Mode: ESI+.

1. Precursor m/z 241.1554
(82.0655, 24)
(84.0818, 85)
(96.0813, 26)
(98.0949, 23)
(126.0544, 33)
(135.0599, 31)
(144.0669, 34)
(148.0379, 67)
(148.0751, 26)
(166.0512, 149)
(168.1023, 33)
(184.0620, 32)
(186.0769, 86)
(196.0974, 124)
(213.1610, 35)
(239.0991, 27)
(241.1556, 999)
Tentative composition C12H21N2O3+. RT 0.4 min.

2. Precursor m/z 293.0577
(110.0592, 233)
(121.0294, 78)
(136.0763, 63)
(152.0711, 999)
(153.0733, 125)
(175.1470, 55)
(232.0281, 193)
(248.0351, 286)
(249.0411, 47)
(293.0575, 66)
Tentative composition C11H14N2NaO4S+. RT 0.5 min.
Fragment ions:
- 121.0294 = C7H5O2+
- 136.0763 = C8H10NO+
- 152.0711 = C8H10NO2+
- 232.0281 = C9H9N2NaO2S+•
- 248.0351 = C10H11NNaO3S+
- 293.0575 = precursor

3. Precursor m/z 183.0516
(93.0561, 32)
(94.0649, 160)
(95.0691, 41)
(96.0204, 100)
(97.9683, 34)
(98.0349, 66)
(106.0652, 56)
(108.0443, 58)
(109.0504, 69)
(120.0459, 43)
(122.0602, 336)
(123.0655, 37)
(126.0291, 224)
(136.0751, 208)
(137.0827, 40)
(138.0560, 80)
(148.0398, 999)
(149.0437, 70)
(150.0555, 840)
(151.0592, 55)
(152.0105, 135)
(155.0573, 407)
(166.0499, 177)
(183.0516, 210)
Composition C6H7N4O3+; not identified further. This scan alone may not settle the call. Much of the strong signal is not assigned to this ion. RT 0.4 min.

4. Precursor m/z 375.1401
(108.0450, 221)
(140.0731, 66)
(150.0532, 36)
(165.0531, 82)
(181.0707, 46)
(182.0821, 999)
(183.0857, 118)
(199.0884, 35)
[M+NH4]+ of C15H19NO9; a weak lead is COc1cc(NC(C)=O)ccc1OC1OC(C(=O)O)C(O)C(O)C1O or something close to it. Class: Organooxygen compounds. RT 0.7 min.
Structure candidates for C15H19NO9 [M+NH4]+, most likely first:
- COc1cc(NC(C)=O)ccc1OC1OC(C(=O)O)C(O)C(O)C1O: 0.62
- COc1ccc(NC(C)=O)cc1OC1OC(C(=O)O)C(O)C(O)C1O (in silico): 0.05
- none of these: 0.33
Fragment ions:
- 108.0450 = C6H6NO+
- 181.0707 = C6H13O6+
- 182.0821 = C9H12NO3+

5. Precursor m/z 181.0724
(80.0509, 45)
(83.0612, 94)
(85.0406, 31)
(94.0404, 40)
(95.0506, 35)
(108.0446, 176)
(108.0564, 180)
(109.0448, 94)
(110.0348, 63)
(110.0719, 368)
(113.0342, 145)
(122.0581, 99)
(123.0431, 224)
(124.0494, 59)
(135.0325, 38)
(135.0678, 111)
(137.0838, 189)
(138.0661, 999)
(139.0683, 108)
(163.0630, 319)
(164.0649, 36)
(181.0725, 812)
[M+H]+ of C7H8N4O2, probably Theobromine, Cn1cnc2c1c(=O)[nH]c(=O)n2C. RT 0.7 min.
Structure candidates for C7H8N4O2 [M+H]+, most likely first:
- Theobromine, Cn1cnc2c1c(=O)[nH]c(=O)n2C: 0.88
- none of these: 0.12
Fragment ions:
- 83.0612 = C4H7N2+
- 94.0404 = C4H4N3+
- 108.0446 = C6H6NO+
- 108.0564 = C5H6N3+
- 110.0348 = C4H4N3O+
- 110.0719 = C5H8N3+
- 113.0342 = C4H5N2O2+
- 123.0431 = C5H5N3O+•
- 135.0678 = C6H7N4+
- 138.0661 = C6H8N3O+
- 163.0630 = C7H7N4O+
- 181.0725 = precursor

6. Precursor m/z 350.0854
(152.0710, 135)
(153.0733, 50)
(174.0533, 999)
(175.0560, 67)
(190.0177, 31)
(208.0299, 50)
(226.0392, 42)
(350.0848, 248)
[M+Na]+ of C14H17NO8; a weak lead is Acetaminophen glucuronide, CC(=O)Nc1ccc(OC2OC(C(=O)O)C(O)C(O)C2O)cc1 or something close to it. Class: Organooxygen compounds. Another ion of the same compound would help confirm this. RT 0.5 min.
Fragment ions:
- 152.0710 = C8H10NO2+
- 174.0533 = C8H9NNaO2+
- 350.0848 = precursor

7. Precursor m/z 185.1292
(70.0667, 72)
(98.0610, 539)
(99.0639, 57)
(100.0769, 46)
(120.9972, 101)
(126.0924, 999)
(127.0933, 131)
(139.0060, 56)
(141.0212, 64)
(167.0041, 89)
[M+H]+ of C9H16N2O2, probably N-[3-(2-oxopyrrolidin-1-yl)propyl]acetamide, CC(=O)NCCCN1CCCC1=O. This scan alone may not settle the call. RT 0.8 min.
Structure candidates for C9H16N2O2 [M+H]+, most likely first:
- N-[3-(2-oxopyrrolidin-1-yl)propyl]acetamide, CC(=O)NCCCN1CCCC1=O: 0.73
- none of these: 0.27
Fragment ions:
- 98.0610 = C5H8NO+
- 100.0769 = C5H10NO+
- 126.0924 = C7H12NO+ (*CCCN1CCCC1=O)

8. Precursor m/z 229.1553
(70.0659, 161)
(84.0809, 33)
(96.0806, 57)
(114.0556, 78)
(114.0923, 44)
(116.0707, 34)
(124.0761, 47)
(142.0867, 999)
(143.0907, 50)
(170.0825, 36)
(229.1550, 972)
[M]+ of C11H21N2O3; best candidate, uncertain: Tmap, CC(C(=O)N1CCCC1C(=O)[O-])[N+](C)(C)C. RT 0.3 min.
Structure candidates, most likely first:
- Tmap, CC(C(=O)N1CCCC1C(=O)[O-])[N+](C)(C)C as [M]+: 0.68
- C[N+](C)(C)CCC(=O)N1CCCC1C(=O)O as [M]+ (in silico): 0.03
- none of these: 0.29
Fragment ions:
- 70.0659 = C4H8N+
- 96.0806 = C6H10N+
- 114.0556 = C5H8NO2+
- 114.0923 = C6H12NO+
- 124.0761 = C7H10NO+
- 142.0867 = C7H12NO2+
- 229.1550 = precursor

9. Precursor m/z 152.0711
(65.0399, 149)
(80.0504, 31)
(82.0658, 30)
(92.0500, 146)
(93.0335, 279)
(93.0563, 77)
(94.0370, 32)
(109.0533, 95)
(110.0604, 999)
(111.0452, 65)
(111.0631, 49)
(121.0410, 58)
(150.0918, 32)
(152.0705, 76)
[M+H]+ of C8H9NO2, probably Acetaminophen, CC(=O)Nc1ccc(O)cc1. RT 0.4 min.
Structure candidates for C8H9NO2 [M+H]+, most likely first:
- Acetaminophen, CC(=O)Nc1ccc(O)cc1: 0.89
- none of these: 0.11
Fragment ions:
- 92.0500 = C6H6N+
- 93.0335 = C6H5O+ (*c1ccc(O)cc1)
- 110.0604 = C6H8NO+
- 111.0452 = C6H7O2+
- 152.0705 = precursor

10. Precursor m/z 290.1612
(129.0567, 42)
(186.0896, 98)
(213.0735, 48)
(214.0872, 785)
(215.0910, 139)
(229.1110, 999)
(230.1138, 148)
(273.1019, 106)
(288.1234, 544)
Tentative composition C13H24NO6+. This scan alone may not settle the call. Much of the strong signal is not assigned to this ion. RT 0.6 min.

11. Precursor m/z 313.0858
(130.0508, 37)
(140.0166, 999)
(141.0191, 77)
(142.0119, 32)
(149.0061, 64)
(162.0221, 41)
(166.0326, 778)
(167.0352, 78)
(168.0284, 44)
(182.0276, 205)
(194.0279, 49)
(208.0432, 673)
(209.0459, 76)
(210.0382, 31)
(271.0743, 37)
[M+H]+ of C13H16N2O5S, probably Acetaminophen mercapturate, CC(=O)Nc1ccc(O)c(SCC(NC(C)=O)C(=O)O)c1. Class: Carboxylic acids and derivatives. RT 1.9 min.
Structure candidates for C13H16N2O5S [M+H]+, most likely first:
- Acetaminophen mercapturate, CC(=O)Nc1ccc(O)c(SCC(NC(C)=O)C(=O)O)c1: 0.79
- none of these: 0.21
Fragment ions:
- 140.0166 = C6H6NOS+
- 149.0061 = C8H5OS+
- 162.0221 = C5H8NO3S+ (*SCC(NC(C)=O)C(=O)O)
- 166.0326 = C8H8NOS+
- 182.0276 = C8H8NO2S+ (*Sc1cc(NC(C)=O)ccc1O)
- 194.0279 = C9H8NO2S+
- 208.0432 = C10H10NO2S+

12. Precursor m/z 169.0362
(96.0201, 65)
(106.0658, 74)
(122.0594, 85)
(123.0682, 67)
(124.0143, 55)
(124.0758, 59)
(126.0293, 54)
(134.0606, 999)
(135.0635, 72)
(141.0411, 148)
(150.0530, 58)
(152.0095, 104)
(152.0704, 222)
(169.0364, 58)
Composition C5H5N4O3+; not identified further. This scan alone may not settle the call. Much of the strong signal is not assigned to this ion. RT 0.3 min.

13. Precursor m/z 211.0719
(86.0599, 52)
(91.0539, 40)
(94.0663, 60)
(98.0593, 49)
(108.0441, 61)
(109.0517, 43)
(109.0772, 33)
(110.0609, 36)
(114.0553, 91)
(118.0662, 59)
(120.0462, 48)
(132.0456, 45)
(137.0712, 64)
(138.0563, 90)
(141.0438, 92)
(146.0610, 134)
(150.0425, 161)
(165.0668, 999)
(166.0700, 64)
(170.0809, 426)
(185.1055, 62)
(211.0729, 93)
C9H11N2O4+; most likely C9H10N2O4 as [M+H]+. No structure assigned. Class: Carboxylic acids and derivatives. RT 0.5 min.
Structure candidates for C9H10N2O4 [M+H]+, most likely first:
- 2-[(1-methyl-6-oxopyridine-3-carbonyl)amino]acetic acid, Cn1cc(C(=O)NCC(=O)O)ccc1=O: 0.24
- none of these: 0.76
Fragment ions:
- 86.0599 = C4H8NO+
- 91.0539 = C7H7+
- 94.0663 = C6H8N+
- 108.0441 = C6H6NO+
- 114.0553 = C5H8NO2+
- 118.0662 = C8H8N+
- 132.0456 = C8H6NO+
- 137.0712 = C7H9N2O+
- 138.0563 = C7H8NO2+
- 150.0425 = C7H6N2O2+•
- 165.0668 = C8H9N2O2+
- 211.0729 = precursor

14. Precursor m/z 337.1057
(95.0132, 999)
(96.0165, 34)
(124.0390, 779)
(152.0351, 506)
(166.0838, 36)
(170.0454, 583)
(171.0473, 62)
Tentative composition C18H18NaO5+. Another ion of the same compound would help confirm this. Much of the strong signal is not assigned to this ion. RT 0.6 min.

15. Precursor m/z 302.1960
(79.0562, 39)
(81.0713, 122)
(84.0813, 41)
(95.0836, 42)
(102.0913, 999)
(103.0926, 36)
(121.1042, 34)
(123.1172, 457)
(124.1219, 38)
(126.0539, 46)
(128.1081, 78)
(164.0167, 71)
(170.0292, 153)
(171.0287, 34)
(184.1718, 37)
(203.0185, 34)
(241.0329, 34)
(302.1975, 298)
C15H28NO5+; most likely C15H27NO5 as [M+H]+. No structure assigned. Class: Fatty Acyls. This scan alone may not settle the call. RT 0.9 min.
Fragment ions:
- 84.0813 = C5H10N+
- 102.0913 = C5H12NO+
- 123.1172 = C9H15+
- 128.1081 = C7H14NO+
- 302.1975 = precursor

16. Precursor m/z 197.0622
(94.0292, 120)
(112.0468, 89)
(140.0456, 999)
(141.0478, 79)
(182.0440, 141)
No formula scored well. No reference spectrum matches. RT 0.9 min.

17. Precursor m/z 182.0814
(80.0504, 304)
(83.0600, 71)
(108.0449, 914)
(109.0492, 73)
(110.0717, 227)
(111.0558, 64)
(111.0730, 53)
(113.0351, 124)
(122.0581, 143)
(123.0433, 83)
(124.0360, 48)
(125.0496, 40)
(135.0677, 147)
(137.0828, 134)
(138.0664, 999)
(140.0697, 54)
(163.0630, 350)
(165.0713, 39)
Tentative composition C9H12NO3+. RT 0.7 min.
Fragment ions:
- 80.0504 = C5H6N+
- 108.0449 = C6H6NO+
- 135.0677 = C8H9NO+•
- 163.0630 = C9H9NO2+•

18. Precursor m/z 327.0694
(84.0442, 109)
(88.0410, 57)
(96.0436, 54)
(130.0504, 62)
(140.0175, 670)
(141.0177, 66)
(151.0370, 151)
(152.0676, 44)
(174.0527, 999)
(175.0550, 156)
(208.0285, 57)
C12H16NaO9+; most likely C12H16O9 as [M+Na]+. No structure assigned. This scan alone may not settle the call. RT 0.8 min.
Fragment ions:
- 151.0370 = C6H8NaO3+

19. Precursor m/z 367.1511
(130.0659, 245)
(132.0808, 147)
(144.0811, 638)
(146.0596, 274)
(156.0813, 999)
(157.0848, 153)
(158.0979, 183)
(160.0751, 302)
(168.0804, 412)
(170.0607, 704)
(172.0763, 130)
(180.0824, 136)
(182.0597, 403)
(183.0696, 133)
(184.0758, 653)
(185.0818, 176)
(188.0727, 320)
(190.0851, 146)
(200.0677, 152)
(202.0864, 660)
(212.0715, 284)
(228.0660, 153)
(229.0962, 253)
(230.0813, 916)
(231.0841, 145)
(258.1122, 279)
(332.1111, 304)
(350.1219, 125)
By mass alone: 156.0813 C11H10N+, 144.0811 C10H10N+, 132.0808 C9H10N+, 130.0659 C9H8N+. No formula scored well. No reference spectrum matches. RT 0.5 min.

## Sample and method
Organism: Homo sapiens
Acquired on: maXis
Material: urine
Clinical group: pregnant
Treatment: before probiotic supplement
Method: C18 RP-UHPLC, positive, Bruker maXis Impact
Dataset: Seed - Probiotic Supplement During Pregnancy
